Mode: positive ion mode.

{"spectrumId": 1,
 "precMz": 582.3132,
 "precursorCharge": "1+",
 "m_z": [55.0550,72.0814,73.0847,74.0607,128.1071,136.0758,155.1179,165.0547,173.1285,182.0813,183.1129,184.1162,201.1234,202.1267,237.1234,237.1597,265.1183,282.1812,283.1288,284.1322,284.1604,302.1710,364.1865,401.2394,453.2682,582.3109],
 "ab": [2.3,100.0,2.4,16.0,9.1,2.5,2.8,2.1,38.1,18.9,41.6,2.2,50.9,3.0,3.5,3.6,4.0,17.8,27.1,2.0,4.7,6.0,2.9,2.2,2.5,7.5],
 "assignment": ["","C4H10N+","","C3H8NO+","C7H14NO+","","","","C8H17N2O2+","C9H12NO3+","C9H15N2O2+","","C9H17N2O3+","","","","C13H17N2O4+","C14H24N3O3+","C13H19N2O5+","","C13H22N3O4+","C13H24N3O5+","","","","C27H44N5O9+ (precursor)"]}
ID: Best ion formula, uncertain: C27H44N5O9+. Estimated probability 0.84. tR 8.5 min.

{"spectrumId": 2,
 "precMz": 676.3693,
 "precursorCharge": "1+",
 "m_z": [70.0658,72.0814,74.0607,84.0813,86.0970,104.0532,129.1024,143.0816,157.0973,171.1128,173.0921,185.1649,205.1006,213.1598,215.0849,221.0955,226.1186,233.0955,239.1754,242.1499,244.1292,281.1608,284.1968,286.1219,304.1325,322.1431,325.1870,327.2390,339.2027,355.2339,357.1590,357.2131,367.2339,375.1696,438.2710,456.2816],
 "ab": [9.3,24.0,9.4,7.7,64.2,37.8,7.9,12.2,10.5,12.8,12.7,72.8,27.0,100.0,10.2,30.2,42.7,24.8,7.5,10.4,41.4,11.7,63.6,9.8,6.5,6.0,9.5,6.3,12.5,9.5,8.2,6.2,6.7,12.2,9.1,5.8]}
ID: Small ions: 173.0921 C7H13N2O3+, 171.1128 C8H15N2O2+, 157.0973 C7H13N2O2+, 143.0816 C6H11N2O2+, 86.0970 C5H12N+. No formula scored well. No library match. tR 8.7 min.

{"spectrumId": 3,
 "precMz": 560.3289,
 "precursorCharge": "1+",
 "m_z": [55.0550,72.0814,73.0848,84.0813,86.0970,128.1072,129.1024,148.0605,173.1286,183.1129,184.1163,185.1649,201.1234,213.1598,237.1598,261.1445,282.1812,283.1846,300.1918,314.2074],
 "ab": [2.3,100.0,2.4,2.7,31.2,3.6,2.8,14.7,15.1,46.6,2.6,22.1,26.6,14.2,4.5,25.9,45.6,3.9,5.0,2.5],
 "assignment": ["","C4H10N+","","","C5H12N+","","","C5H10NO4+","C8H17N2O2+","C9H15N2O2+","","C10H21N2O+","C9H17N2O3+","C11H21N2O2+","C13H21N2O2+","C11H21N2O5+","C14H24N3O3+","","C14H26N3O4+",""]}
ID: Best ion formula, uncertain: C25H46N5O9+. Estimated probability 0.58. tR 8.5 min.
Structure candidates for C25H45N5O9 [M+H]+, most likely first: 10% CCC(C)C(NC(=O)C(NC(=O)C(NC(=O)C(N)CCC(=O)O)C(C)O)C(C)C)C(=O)NC(C(=O)O)C(C)C; 3% CCC(C)C(NC(=O)C(NC(=O)C(CC(C)C)NC(=O)C(N)CO)C(C)C)C(=O)NC(CCC(=O)O)C(=O)O (in silico); 87% other

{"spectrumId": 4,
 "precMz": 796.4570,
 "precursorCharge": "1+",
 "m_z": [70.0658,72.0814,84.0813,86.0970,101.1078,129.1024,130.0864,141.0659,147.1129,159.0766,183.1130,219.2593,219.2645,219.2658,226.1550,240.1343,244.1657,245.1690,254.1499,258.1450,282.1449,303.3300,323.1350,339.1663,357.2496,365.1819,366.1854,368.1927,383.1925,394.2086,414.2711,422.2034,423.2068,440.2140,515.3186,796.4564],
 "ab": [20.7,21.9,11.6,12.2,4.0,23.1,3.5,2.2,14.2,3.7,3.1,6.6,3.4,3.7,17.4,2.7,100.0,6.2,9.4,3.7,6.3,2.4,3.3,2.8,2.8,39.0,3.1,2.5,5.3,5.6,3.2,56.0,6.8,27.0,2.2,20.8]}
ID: Small ions: 147.1129 C6H15N2O2+. No formula scored well. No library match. tR 8.4 min.

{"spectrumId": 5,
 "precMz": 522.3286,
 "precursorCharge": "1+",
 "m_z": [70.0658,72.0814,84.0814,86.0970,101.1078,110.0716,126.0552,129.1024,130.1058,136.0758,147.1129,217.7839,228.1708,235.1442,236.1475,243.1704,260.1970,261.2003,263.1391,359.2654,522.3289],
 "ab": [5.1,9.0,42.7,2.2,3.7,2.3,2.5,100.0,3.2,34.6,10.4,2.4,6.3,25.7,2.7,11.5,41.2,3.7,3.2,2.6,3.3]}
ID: Small ions: 147.1129 C6H15N2O2+, 136.0758 C8H10NO+. No formula scored well. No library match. tR 8.5 min.

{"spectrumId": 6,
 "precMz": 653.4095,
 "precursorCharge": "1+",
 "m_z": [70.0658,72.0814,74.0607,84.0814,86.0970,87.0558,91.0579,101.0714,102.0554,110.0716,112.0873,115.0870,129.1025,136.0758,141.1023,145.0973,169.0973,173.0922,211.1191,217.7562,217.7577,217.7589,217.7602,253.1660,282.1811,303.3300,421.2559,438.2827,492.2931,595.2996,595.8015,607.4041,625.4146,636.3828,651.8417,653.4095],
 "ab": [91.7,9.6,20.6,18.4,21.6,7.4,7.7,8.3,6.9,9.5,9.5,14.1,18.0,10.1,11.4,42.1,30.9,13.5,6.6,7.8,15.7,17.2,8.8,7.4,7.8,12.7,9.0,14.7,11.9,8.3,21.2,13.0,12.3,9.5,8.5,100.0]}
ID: Mass differences fit NH3 to 636.3828, CO to 625.4146, CH2O2 to 607.4041. Small ions: 173.0922 C7H13N2O3+, 169.0973 C8H13N2O2+, 145.0973 C6H13N2O2+, 141.1023 C7H13N2O+, 136.0758 C8H10NO+, 115.0870 C5H11N2O+, 112.0873 C5H10N3+, 110.0716 C5H8N3+, 102.0554 C4H8NO2+, 101.0714 C4H9N2O+. No formula scored well. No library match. tR 8.3 min.

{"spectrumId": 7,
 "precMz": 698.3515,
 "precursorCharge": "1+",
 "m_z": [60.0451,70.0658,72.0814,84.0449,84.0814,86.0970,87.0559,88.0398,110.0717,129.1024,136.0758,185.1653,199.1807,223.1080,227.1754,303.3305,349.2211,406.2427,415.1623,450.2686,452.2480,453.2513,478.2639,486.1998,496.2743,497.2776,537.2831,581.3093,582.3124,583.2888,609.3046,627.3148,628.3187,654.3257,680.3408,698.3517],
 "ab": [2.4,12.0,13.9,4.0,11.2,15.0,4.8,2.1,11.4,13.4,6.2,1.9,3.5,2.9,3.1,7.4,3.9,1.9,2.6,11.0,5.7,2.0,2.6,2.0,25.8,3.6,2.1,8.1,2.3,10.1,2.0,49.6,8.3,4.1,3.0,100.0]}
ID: Small ions: 136.0758 C8H10NO+, 110.0717 C5H8N3+, 84.0449 C4H6NO+. No formula scored well. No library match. tR 8.8 min.

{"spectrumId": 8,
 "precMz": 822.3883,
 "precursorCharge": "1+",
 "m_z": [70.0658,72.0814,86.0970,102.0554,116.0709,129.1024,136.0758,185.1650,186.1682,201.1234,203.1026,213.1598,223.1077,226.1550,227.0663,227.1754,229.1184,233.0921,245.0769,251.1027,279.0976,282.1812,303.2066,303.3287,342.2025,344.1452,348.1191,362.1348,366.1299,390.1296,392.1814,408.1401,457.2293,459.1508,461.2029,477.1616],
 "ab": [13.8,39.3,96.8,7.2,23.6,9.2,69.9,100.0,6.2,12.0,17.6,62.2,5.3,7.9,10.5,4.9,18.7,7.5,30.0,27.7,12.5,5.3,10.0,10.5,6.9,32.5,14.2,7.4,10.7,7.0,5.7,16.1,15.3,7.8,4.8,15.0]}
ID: Small ions: 136.0758 C8H10NO+, 116.0709 C5H10NO2+, 102.0554 C4H8NO2+. No formula scored well. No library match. tR 8.3 min.

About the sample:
Source: Vipera
Mass spectrometer: Q Exactive HF
Preparation in this study: Venom samples analysed native or reduced with TCEP; top-down LC-MS/MS on Q Exactive HF.
Sample: treatment: reduced with TCEP; material: venom
Project: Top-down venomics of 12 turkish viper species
Tags: Venom, Top-down proteomics, Top-down venomics
